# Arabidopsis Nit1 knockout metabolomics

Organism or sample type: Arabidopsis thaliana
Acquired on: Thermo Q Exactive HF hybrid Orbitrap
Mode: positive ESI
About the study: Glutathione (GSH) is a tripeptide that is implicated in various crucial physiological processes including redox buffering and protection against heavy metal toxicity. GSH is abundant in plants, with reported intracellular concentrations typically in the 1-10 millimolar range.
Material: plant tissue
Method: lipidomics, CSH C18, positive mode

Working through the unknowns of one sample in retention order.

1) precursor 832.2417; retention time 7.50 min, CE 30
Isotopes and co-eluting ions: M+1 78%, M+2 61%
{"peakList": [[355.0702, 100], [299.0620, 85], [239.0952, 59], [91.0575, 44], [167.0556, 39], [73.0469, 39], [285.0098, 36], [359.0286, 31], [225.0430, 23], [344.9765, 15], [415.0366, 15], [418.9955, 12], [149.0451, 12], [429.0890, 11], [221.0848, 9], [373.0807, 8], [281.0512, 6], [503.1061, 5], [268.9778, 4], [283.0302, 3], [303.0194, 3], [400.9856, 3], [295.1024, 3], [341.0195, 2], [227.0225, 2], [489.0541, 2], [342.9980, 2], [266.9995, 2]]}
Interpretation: Likely siloxane background ion.

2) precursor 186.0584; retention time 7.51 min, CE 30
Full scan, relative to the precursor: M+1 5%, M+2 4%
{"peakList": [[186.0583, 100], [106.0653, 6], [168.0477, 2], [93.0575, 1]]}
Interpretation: Best ion formula, uncertain: C8H12NO2S+. The call may need more than this one scan.
Assigned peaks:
  93.0575 C6H7N+•
  106.0653 C7H8N+ (CH4O2S lost)
  168.0477 C8H10NOS+ (H2O lost)
  186.0583 C8H12NO2S+ precursor

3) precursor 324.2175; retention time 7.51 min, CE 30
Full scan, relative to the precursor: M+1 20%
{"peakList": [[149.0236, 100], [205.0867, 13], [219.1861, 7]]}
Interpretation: Likely Dipentyl phthalate, CCCCCOC(=O)c1ccccc1C(=O)OCCCCC or a close isomer (C18H26O4, [M+NH4]+). Class: Benzene and substituted derivatives.
Assigned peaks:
  149.0236 C8H5O3+ (C10H25NO lost)
